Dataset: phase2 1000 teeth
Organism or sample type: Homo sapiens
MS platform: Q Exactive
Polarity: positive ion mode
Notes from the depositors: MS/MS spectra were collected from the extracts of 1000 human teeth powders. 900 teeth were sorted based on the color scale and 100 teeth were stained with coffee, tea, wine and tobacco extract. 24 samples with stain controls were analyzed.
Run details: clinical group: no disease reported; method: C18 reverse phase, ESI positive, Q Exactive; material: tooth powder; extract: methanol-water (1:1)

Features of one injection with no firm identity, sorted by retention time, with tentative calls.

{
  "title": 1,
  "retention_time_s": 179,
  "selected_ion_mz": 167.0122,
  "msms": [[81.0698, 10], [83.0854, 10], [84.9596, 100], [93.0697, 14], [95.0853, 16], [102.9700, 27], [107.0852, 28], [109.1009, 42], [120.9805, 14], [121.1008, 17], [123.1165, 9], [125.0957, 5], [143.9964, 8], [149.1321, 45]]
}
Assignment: Probably not a sample metabolite as such: calcium adduct ion, CaC5H7N2O2+.

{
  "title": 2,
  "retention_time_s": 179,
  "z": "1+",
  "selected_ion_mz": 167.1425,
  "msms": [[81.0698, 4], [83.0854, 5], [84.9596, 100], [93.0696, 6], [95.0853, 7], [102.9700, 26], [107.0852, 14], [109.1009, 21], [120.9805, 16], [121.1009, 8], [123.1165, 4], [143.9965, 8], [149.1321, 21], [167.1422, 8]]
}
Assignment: Composition C11H19O+; not identified further. Some main peaks are unassigned, so the spectrum may be mixed.

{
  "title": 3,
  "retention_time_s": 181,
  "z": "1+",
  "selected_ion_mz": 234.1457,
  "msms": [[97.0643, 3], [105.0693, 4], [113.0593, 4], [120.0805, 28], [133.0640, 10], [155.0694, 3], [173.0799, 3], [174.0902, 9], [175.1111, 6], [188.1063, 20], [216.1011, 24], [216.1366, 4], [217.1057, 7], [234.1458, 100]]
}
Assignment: Composition C12H21NNaO2+; not identified further. Another ion of the same compound would help confirm this.
